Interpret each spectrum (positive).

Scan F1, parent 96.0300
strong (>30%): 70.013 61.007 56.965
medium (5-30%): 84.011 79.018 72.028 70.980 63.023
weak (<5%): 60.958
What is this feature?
No confident match or formula. Retention time: 55 s.

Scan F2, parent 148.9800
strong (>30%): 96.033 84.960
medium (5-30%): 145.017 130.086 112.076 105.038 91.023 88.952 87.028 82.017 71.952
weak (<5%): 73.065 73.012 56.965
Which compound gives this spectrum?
Unknown. Retention time: 58 s.

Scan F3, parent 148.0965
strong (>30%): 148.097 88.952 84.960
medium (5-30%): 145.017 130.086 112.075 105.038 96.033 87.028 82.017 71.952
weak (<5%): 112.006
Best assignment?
The ion is C6H14NO3+. Much of the strong signal is not assigned to this ion. Retention time: 58 s.

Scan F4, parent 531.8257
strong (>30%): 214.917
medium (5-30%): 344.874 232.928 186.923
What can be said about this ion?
Reads as inorganic or metal-containing ion. (p = 0.80). Retention time: 59 s.

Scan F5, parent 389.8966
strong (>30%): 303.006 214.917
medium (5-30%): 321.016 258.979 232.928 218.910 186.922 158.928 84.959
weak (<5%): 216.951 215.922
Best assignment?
Reads as inorganic or metal-containing ion. (p = 0.65). Retention time: 59 s.

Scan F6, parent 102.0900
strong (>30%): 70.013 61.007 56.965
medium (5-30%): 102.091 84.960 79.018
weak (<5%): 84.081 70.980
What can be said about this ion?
Ion formula probably C5H12NO+. Much of the strong signal is not assigned to this ion. Retention time: 59 s.

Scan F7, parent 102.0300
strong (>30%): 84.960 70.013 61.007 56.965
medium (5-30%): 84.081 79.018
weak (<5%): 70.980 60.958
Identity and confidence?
Unknown. Retention time: 60 s.

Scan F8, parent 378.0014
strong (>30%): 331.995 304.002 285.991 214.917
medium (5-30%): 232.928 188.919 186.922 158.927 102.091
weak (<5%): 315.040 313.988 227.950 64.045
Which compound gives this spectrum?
Ion formula probably C11H15Cl2KN3O5+. (p = 0.60). Retention time: 62 s.
Peaks: 102.091: C5H12NO+; 186.922: C4H2Cl2KN2+; 214.917: C5H2Cl2KN2O+; 227.950: C6H5Cl2KN3+; 232.928: C5H4Cl2KN2O2+; 285.991: C9H11Cl2KN3O+ loss of C2H4O4; 304.002: C9H13Cl2KN3O2+ loss of C2H2O3; 331.995: C10H13Cl2KN3O3+ loss of CH2O2

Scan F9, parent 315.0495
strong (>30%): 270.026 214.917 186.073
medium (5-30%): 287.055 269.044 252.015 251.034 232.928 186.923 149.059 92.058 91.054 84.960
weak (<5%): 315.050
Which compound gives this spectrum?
Mass differences fit CO to 287.055, CH2O2 to 269.044. Fragments with one fitting formula: 91.054 C7H7+. Retention time: 62 s.

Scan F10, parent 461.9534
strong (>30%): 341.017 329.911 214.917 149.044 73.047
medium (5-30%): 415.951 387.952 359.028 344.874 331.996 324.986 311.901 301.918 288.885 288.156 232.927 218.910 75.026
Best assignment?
Mass differences fit C5H8O4 to 329.911. Fragments with one fitting formula: 149.044 C5H9O5+. Retention time: 63 s.

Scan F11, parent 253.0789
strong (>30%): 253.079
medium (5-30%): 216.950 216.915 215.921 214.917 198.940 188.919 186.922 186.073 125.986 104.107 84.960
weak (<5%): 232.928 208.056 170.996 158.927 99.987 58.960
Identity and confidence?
Ion formula probably C9H14N2NaO5+. This ion alone may not settle the call. Retention time: 64 s.

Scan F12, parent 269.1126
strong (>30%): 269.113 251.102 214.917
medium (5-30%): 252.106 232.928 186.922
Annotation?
C12H17N2O5+; most likely C12H16N2O5 as [M+H]+. No structure assigned. (p = 0.78). Retention time: 64 s.
Peaks: 251.102: C12H15N2O4+ loss of H2O; 269.113: precursor

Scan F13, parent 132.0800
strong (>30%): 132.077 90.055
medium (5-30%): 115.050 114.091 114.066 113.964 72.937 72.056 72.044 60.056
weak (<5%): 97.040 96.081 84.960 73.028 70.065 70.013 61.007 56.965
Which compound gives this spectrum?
Fragments with one fitting formula: 96.081 C6H10N+, 70.065 C4H8N+. Retention time: 65 s.

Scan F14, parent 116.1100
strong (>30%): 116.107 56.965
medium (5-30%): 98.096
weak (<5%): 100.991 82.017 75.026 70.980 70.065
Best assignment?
No annotation. Retention time: 65 s.

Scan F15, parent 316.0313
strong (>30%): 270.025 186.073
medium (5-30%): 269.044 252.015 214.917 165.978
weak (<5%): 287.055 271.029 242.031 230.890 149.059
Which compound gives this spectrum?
Mass differences fit CH2O2 to 270.025, CH2O2 + H2O to 252.015. Retention time: 65 s.

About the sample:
Organisms in the study include: Bacteria, Fungi
Acquired on: Q Exactive Plus
Method: reverse phase LC-MS/MS, Q Exactive Plus
Material: wood shavings extract
Extract: 50% methanol soak
Dataset: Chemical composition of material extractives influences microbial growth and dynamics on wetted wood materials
